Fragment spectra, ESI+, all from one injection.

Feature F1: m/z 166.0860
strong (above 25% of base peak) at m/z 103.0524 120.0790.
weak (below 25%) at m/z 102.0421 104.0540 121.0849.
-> Tentative composition C9H12NO2+. This scan alone may not settle the call. RT 0.4 min.

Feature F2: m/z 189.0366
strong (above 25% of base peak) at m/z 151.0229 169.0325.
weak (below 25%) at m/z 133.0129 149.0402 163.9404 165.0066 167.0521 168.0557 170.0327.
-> Tentative composition C5H10NaO6+. Another ion of the same compound would help confirm this. Much of the strong signal is not assigned to this ion. RT 3.1 min.

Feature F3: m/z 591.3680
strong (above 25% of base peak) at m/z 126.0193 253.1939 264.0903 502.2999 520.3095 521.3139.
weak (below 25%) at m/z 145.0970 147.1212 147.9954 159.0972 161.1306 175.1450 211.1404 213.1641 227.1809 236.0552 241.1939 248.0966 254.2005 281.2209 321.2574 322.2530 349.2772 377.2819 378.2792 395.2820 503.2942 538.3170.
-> Tentatively CC(CCC(O)C(C)C(=O)NCCS(=O)(=O)O)C1CCC2C3C(O)CC4CC(O)CCC4(C)C3CC(O)C12C (C29H51NO8S, [M+NH4]+). Likely class: Steroids and steroid derivatives. RT 4.6 min.
Chance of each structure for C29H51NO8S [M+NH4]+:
CC(CCC(O)C(C)C(=O)NCCS(=O)(=O)O)C1CCC2C3C(O)CC4CC(O)CCC4(C)C3CC(O)C12C 57%
none of these 43%

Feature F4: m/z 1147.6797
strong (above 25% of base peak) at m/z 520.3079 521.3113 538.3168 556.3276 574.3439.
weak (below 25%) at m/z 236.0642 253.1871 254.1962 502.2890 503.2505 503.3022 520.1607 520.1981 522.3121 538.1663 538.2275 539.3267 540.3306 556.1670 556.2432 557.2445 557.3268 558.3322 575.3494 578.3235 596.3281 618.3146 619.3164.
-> Tentative composition C58H103N2O16S2+. Another ion of the same compound would help confirm this. Much of the strong signal is not assigned to this ion. RT 4.6 min.

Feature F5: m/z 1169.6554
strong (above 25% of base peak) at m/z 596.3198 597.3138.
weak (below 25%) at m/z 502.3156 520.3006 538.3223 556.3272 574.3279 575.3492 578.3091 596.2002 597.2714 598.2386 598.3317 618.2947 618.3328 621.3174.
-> Ion formula C58H102N2NaO16S2+; adduct and structure open. Another ion of the same compound would help confirm this. Much of the strong signal is not assigned to this ion. RT 4.6 min.

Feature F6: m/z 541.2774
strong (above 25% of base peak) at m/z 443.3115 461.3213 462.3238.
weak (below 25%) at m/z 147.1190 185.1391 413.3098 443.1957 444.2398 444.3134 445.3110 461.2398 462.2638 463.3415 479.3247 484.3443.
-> Losses from the precursor: SO3 to 461.3213. Likely CC(CCC(CCO)OS(=O)(=O)O)C1CCC2C3C(O)CC4CC(O)CCC4(C)C3CC(O)C12C or a close isomer (C26H46O8S, [M+Na]+). RT 4.6 min.

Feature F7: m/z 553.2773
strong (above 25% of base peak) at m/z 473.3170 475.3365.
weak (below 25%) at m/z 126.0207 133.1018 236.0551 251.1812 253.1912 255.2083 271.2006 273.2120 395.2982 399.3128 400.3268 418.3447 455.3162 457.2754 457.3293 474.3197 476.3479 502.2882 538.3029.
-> Ion C27H46NaO8S+, likely [M+Na]+ of C27H46O8S; structure open. Much of the strong signal is not assigned to this ion. RT 4.8 min.

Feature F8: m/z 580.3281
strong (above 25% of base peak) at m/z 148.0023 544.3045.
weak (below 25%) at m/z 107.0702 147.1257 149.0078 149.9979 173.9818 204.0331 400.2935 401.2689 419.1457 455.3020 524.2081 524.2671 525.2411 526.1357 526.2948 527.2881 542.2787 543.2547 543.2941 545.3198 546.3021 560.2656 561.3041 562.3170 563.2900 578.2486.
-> Losses from the precursor: H2O to 562.3170, 2 H2O to 544.3045, 3 H2O to 526.2948, C4H8 to 524.2671. Ion C29H51NNaO7S+, likely [M+Na]+ of C29H51NO7S; structure open. This scan alone may not settle the call. RT 5.0 min.

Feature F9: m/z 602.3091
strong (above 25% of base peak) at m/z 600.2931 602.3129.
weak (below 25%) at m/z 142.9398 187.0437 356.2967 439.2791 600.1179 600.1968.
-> Ranked ion formulas (unconfirmed): C31H49NNaO7S+ 0.11. RT 5.0 min.

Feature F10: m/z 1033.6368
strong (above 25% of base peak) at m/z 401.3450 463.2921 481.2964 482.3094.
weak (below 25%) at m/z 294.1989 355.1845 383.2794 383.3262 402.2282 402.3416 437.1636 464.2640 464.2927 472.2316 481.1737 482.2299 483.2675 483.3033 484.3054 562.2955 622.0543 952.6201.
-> Tentative composition C54H97O14S2+. Likely class: Steroids and steroid derivatives. RT 5.5 min.

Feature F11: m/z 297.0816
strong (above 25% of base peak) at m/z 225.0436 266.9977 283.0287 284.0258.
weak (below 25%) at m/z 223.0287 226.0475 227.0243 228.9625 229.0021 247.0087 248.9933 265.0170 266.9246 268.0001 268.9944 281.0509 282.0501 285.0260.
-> Likely siloxane background ion. This scan alone may not settle the call. RT 5.7 min.

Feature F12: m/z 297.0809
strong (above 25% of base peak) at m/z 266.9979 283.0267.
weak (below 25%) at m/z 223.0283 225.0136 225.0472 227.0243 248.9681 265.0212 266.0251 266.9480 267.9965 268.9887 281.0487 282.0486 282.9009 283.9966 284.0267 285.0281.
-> Likely siloxane background ion. This scan alone may not settle the call. RT 5.7 min.

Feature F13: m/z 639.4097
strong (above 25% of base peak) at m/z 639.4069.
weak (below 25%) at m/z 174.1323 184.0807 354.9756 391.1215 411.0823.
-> Tentative composition C33H60NaO10+. This scan alone may not settle the call. RT 6.5 min.

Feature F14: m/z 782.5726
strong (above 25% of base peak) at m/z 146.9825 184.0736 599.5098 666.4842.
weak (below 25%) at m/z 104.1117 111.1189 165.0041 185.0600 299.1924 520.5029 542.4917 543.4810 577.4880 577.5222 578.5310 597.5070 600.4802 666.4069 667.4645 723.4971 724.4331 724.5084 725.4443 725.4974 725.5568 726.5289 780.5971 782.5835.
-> Tentative composition C42H82NNaO8P+. Likely class: Glycerophospholipids. This scan alone may not settle the call. RT 7.0 min.

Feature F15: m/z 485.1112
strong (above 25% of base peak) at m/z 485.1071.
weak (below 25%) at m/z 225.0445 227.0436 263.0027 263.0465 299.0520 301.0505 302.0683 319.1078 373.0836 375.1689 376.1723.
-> Tentative composition C23H21F3N2NaO3S+. Another ion of the same compound would help confirm this. RT 7.0 min.

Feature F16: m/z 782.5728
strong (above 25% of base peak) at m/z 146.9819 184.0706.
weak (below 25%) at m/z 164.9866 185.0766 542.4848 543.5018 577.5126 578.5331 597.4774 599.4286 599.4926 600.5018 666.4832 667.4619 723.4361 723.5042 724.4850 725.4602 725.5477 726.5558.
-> Ion formula C42H82NNaO8P+; adduct and structure open. Likely class: Glycerophospholipids. This scan alone may not settle the call. RT 7.3 min.

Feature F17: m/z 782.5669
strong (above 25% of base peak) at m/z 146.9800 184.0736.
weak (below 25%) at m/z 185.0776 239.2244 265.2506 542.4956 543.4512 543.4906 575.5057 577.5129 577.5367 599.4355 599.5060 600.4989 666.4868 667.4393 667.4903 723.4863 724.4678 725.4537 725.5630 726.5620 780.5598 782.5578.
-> Likely the lipid PC 36:4 (C44H80NO8P, [M+H]+). RT 7.4 min.

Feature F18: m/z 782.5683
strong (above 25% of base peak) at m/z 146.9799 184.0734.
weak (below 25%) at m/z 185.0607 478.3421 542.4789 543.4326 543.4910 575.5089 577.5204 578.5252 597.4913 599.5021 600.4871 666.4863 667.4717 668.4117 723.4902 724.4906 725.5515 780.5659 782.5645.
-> Likely the lipid PC 36:4 (C44H80NO8P, [M+H]+). RT 7.4 min.

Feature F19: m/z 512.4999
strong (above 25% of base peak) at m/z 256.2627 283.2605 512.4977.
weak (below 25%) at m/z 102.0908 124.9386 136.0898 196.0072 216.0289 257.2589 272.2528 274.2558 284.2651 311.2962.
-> Ion formula C32H66NO3+; adduct and structure open. This scan alone may not settle the call. RT 7.5 min.

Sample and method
Source given for the study: animalia
Instrument: maXis
Preparation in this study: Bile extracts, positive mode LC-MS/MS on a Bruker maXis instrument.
Material: bile
Method: positive mode LC-MS/MS, maXis
Project: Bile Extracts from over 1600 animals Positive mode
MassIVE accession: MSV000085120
